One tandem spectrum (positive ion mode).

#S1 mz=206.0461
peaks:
  - [60.0447, 2, "C2H6NO+"]
  - [61.0286, 1]
  - [67.0157, 1]
  - [69.0336, 4, "C4H5O+"]
  - [71.0492, 2, "C4H7O+"]
  - [72.0809, 6, "C4H10N+"]
  - [81.0334, 2, "C5H5O+"]
  - [83.0491, 2, "C5H7O+"]
  - [84.0444, 1, "C4H6NO+"]
  - [85.0284, 6, "C4H5O2+"]
  - [86.0317, 2]
  - [86.0965, 12, "C5H12N+"]
  - [97.0285, 1]
  - [99.0439, 2, "C5H7O2+"]
  - [106.0864, 14, "C4H12NO2+ loss of CHNaO2S"]
  - [109.0283, 2]
  - [111.0441, 1]
  - [126.0891, 3, "C5H13NNaO+ loss of SO3"]
  - [127.0389, 1]
  - [129.0547, 3]
  - [130.0501, 2, "C5H8NO3+ loss of H5NaOS"]
  - [146.9723, 37, "C2H4NaO4S+ loss of C3H9N"]
  - [147.0804, 3]
  - [159.0766, 3]
  - [160.1334, 4]
  - [164.9831, 1]
  - [188.0345, 4, "C5H11NNaO3S+ loss of H2O"]
  - [206.0459, 100, "C5H13NNaO4S+ precursor"]
ID: Ion C5H13NNaO4S+, likely [M+Na]+ of C5H13NO4S; structure open. Confidence 0.87. Retention time: 15 s.
Possible structures for C5H13NO4S [M+Na]+ (probability): choline sulfate, C[N+](C)(C)CCOS(=O)(=O)[O-]: 0.14; not listed: 0.86

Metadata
Organism: Alternaria
Instrument: Q Exactive
Material: fungal culture extract
Time: 3 weeks
Method: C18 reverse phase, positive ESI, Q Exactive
Extract: ethyl acetate
Dataset: Chemical and Genetic Fungal Diversity
